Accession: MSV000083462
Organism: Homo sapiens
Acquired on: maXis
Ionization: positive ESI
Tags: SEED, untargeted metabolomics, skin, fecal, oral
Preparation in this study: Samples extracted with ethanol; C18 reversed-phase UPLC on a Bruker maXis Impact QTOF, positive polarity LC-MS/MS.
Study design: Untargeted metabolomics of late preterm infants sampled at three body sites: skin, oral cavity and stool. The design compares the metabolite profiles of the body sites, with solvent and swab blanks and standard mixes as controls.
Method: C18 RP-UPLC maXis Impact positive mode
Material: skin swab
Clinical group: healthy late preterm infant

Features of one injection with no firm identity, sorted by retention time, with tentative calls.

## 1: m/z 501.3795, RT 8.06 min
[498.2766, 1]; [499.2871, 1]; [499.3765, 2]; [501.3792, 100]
Tentative composition C26H54NaO7+. Another ion of the same compound would help confirm this.

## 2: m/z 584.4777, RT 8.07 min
[89.0599, 100] C4H9O2+; [133.0849, 89] C6H13O3+; [151.1149, 42]; [155.0152, 51]; [177.1137, 52] C8H17O4+; [267.1588, 51] C15H23O4+
[558.0148, 77]; [567.4536, 60] C30H63O9+ loss of NH3; [581.3813, 94]
Tentatively CCCCCCCCCCCCCCOCCOCCOCCOCCOCCOCCOCCOCCO or a related isomer (C30H62O9, [M+NH4]+). This scan alone may not settle the call.
Possible structures for C30H62O9 [M+NH4]+ (probability): CCCCCCCCCCCCCCOCCOCCOCCOCCOCCOCCOCCOCCO (52%); other (48%)

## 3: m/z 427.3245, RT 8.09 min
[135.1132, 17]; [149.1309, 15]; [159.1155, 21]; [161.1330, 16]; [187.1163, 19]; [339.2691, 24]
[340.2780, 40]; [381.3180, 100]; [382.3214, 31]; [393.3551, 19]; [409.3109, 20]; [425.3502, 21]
Losses from the precursor: H2O to 409.3109, CH2O2 to 381.3180. Tentative formulas, best first: C28H43O3+ (72% of fragment height). If C28H43O3+: assigned ions: 409.3109 C28H41O2+, 381.3180 C27H41O+, 339.2691 C24H35O+, 161.1330 C12H17+, 159.1155 C12H15+, 149.1309 C11H17+. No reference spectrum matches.

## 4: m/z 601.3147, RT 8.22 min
[177.0297, 2]; [179.0693, 11]; [259.0351, 12]; [315.0983, 34]; [316.1019, 5]; [371.1250, 1]
[415.1177, 1] C16H25NaO9P+; [427.1876, 1] C19H33NaO7P+; [443.1834, 4] C19H33NaO8P+; [445.1951, 1]; [471.1799, 10] C20H33NaO9P+; [472.1832, 3]
[489.1846, 1] C20H35NaO10P+; [499.2460, 11]; [500.2488, 3]; [501.2598, 4]; [527.2413, 15] C24H41NaO9P+ loss of C4H10O; [528.2418, 3]
[545.2516, 17] C24H43NaO10P+ loss of C4H8; [546.2592, 4]; [599.4163, 1]; [601.3152, 100] C28H51NaO10P+ (precursor)
Ion C28H51NaO10P+, likely [M+Na]+ of C28H51O10P; structure open. This scan alone may not settle the call.

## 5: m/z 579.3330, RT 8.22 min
[152.9958, 5] C3H6O5P+; [162.9791, 5] C4H4O5P+; [180.9910, 45] C4H6O6P+; [181.9957, 3]; [199.0015, 10]; [216.9907, 7] C7H6O6P+
[219.0080, 9]; [235.0013, 33]; [236.0034, 3]; [237.0536, 9]; [244.9858, 18] C8H6O7P+; [262.9964, 100]
[263.9999, 9]; [281.0089, 3]; [291.0657, 3]; [293.1165, 4]; [319.0598, 12]; [337.0714, 4]
[375.1218, 6]; [393.1364, 5]; [449.1961, 8] C20H34O9P+
Ion C28H52O10P+, likely [M+H]+ of C28H51O10P; structure open. This scan alone may not settle the call.
Possible structures for C28H51O10P [M+H]+ (probability): CCCCOC(=O)CC(C(=O)OCCCC)P(=O)(OCCCC)C(CC(=O)OCCCC)C(=O)OCCCC (in silico) (13%); other (87%)

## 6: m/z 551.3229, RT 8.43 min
[133.0824, 2]; [421.1880, 3] C25H26FN2O3+; [449.2540, 10] C29H34FO3+; [450.2541, 3]; [451.2677, 8]; [477.2495, 11] C30H34FO4+ loss of C3H10N2
[478.2567, 3]; [495.2588, 6]; [548.3690, 3]; [549.3057, 8]; [549.3749, 9]; [551.3235, 100] C33H44FN2O4+ (precursor)
Tentative composition C33H44FN2O4+. This scan alone may not settle the call.
Possible structures for C33H43FN2O4 [M+H]+ (probability): Cc1nc2c(cc(C3CCC(C)(C)CC3)n2C)c(-c2cc(F)c3c(c2C)CCCO3)c1C(OC(C)(C)C)C(=O)O (27%); other (73%)

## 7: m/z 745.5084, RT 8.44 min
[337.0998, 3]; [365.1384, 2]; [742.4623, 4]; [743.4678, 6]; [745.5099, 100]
The ion is C38H74NaO12+. Another ion of the same compound would help confirm this.

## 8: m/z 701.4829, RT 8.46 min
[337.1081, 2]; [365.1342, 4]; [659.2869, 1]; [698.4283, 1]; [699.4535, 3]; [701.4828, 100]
Tentative composition C36H70NaO11+. This scan alone may not settle the call.

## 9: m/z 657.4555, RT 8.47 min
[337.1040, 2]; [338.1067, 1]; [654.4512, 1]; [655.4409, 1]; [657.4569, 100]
The ion is C34H66NaO10+. Another ion of the same compound would help confirm this.

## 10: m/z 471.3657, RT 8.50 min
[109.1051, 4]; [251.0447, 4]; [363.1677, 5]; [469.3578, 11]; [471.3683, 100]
Tentative composition C27H51O6+.

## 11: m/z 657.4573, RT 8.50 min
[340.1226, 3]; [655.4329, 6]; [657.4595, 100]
The ion is C34H66NaO10+. This scan alone may not settle the call.

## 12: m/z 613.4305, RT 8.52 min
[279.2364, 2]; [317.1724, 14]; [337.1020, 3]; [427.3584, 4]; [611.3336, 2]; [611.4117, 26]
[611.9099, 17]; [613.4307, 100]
Tentative composition C32H62NaO9+. Another ion of the same compound would help confirm this.

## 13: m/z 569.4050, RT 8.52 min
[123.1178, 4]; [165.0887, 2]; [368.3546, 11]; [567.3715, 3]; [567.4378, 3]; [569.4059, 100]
Tentative composition C30H58NaO8+. Another ion of the same compound would help confirm this.

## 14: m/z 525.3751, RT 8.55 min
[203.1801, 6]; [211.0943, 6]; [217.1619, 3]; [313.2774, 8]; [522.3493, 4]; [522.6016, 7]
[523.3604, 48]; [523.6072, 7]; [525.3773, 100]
Ion C28H54NaO7+, likely [M+Na]+ of C28H54O7; structure open.

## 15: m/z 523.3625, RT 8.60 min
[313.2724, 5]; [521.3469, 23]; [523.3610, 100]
Tentative composition C28H52NaO7+. This scan alone may not settle the call.

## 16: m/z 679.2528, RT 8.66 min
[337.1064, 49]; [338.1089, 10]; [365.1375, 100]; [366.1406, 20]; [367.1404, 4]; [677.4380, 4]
Tentative formulas, best first: C40H39O10+ (71% of fragment height). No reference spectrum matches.

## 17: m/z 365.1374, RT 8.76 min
[81.0698, 7] C6H9+; [95.0851, 9]; [109.0996, 9]; [133.1012, 8] C10H13+; [145.1006, 5]; [147.1191, 8]
[159.1172, 11] C12H15+; [199.1494, 6] C15H19+; [365.1372, 100] C20H22NaO5+ (precursor)
Tentative composition C20H22NaO5+. This scan alone may not settle the call.

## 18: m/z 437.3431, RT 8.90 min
[95.0856, 3] C7H11+; [109.1022, 3] C8H13+; [121.1020, 3] C9H13+; [133.1015, 4] C10H13+; [135.0820, 3] C9H11O+; [135.1147, 7]
[137.1333, 4] C10H17+; [147.1178, 3] C11H15+; [149.0942, 6]; [149.1338, 6] C11H17+; [159.1181, 2] C12H15+; [161.1295, 3]
[175.1513, 3]; [177.1682, 4]; [187.1490, 2] C14H19+; [189.1643, 4] C14H21+; [191.1824, 4]; [233.1912, 5] C16H25O+
[235.1708, 6] C15H23O2+; [287.2358, 12] C20H31O+; [423.3637, 6]; [437.3426, 100] C30H45O2+ (precursor)
Ion C30H45O2+, likely [M+H]+ of C30H44O2; structure open. This scan alone may not settle the call.
Possible structures for C30H44O2 [M+H]+ (probability): CC1CCC2(C)CCC3(C)C(=CC(=O)C4C5(C)C=CC(=O)C(C)(C)C5CCC43C)C2C1C (in silico) (9%); CC1(C)CCC2(C)CCC3(C)C(=CC(=O)C4C5(C)C=CC(=O)C(C)(C)C5CCC43C)C2C1 (in silico) (9%); other (82%)

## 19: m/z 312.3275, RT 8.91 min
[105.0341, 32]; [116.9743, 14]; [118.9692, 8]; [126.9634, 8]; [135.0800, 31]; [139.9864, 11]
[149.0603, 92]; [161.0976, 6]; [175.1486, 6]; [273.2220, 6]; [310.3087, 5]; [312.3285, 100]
The ion is C20H42NO+. This scan alone may not settle the call.

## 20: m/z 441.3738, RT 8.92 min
[95.0857, 2] C7H11+; [109.1021, 3] C8H13+; [121.1028, 3] C9H13+; [135.0808, 2] C9H11O+; [135.1173, 4] C10H15+; [137.1325, 2] C10H17+
[149.0973, 5] C10H13O+; [149.1342, 3] C11H17+; [161.1304, 2]; [175.1486, 2] C13H19+; [177.1631, 3] C13H21+; [189.1643, 4] C14H21+
[191.1791, 2] C14H23+; [215.1793, 2] C16H23+; [233.1891, 4] C16H25O+; [235.1696, 5] C15H23O2+; [269.2271, 2] C20H29+; [287.2384, 11] C20H31O+
[288.2408, 2]; [423.3649, 4] C30H47O+ loss of H2O; [438.3441, 4]; [441.3739, 100] C30H49O2+ (precursor)
Ion C30H49O2+, likely [M+H]+ of C30H48O2; structure open. This scan alone may not settle the call.
Possible structures for C30H48O2 [M+H]+ (probability): 11-oxo-alpha-amyrin, CC1CCC2(C)CCC3(C)C(=CC(=O)C4C5(C)CCC(O)C(C)(C)C5CCC43C)C2C1C (12%); 11-oxo-beta-amyrin, CC1(C)CCC2(C)CCC3(C)C(=CC(=O)C4C5(C)CCC(O)C(C)(C)C5CCC43C)C2C1 (10%); other (78%)

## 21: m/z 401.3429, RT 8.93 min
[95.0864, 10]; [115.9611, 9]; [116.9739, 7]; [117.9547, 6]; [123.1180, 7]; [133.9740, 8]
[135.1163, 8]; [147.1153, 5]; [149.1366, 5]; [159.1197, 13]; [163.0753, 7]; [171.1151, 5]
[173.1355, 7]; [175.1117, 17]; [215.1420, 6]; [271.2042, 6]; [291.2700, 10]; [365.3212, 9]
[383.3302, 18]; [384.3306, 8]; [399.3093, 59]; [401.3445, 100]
The ion is C27H45O2+. This scan alone may not settle the call.

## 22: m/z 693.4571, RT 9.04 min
[175.1338, 3] C9H19O3+; [211.0983, 3] C11H15O4+; [389.2575, 4] C20H37O7+; [437.2136, 9] C21H34NaO8+; [505.3481, 18]; [506.3534, 5]
[507.3520, 3]; [690.4468, 5]; [691.4401, 14]; [691.9529, 3]; [693.4570, 100] C37H66NaO10+ (precursor)
Tentative composition C37H66NaO10+.
